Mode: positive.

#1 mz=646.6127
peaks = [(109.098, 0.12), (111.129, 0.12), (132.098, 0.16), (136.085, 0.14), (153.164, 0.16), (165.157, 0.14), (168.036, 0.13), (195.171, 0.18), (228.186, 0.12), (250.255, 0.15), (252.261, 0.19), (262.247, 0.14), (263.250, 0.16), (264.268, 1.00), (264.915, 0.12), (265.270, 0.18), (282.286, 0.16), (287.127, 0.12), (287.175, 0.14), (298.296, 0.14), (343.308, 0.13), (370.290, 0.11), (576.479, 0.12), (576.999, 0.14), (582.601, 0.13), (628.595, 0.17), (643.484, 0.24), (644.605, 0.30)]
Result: Tentative composition C42H80NO3+. Much of the strong signal is not assigned to this ion. RT = 11.4 min

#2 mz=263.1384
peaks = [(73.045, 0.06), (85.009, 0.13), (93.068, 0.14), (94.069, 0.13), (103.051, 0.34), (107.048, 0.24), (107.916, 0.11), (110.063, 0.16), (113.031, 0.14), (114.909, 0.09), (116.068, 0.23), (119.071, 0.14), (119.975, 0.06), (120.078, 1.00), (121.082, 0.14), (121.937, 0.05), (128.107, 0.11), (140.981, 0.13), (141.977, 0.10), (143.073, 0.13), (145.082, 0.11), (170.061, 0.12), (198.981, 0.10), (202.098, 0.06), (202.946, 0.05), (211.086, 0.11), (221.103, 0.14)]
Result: Assigned ions: 211.086 C13H11N2O+, 128.107 C7H14NO+, 107.048 C7H7O+, 103.051 C3H7N2O2+. Likely formula C14H18N2O3 ([M+H]+, ion C14H19N2O3+). Confidence 0.85. RT = 3.2 min

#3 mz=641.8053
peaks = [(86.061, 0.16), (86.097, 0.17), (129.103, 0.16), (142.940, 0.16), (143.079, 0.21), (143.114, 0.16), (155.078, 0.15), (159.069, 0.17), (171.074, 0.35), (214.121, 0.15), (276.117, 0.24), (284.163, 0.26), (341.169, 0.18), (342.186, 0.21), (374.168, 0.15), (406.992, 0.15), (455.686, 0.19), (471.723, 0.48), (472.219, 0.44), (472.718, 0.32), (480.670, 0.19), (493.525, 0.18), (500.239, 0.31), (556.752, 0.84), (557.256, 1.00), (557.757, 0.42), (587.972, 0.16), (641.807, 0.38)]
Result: Small ions: 86.097 C5H12N+, 86.061 C4H8NO+. RT = 2.9 min

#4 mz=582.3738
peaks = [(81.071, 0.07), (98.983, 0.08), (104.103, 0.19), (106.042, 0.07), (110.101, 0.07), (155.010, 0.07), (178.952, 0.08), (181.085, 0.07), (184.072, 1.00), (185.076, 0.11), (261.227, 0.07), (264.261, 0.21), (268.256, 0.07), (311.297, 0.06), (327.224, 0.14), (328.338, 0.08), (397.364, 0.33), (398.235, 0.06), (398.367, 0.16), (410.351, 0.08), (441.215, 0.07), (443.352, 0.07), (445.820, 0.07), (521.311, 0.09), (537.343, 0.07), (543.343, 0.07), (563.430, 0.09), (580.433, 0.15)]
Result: Fragment formulas: 397.364 C25H49O3+, 155.010 C3H8O5P+, 98.983 H4O4P+. Tentative composition C28H57NO9P+. Confidence 0.60. RT = 9.0 min

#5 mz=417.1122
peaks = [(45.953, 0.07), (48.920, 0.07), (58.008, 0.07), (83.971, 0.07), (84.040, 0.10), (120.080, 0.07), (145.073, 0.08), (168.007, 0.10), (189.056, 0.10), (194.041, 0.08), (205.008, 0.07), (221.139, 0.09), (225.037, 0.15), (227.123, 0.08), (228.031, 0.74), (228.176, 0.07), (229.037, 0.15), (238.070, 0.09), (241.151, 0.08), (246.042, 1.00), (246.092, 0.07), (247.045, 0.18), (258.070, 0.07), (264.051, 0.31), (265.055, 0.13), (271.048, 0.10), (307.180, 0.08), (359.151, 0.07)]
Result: Small ions: 120.080 C8H10N+. RT = 4.5 min

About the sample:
Organism listed for the study: Homo sapiens
MS platform: maXis
Preparation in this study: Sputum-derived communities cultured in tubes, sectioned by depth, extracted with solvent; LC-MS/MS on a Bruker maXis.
Sample metadata: treatment: tobramycin; material: sputum culture section
Dataset: 3D WinCF Tubes
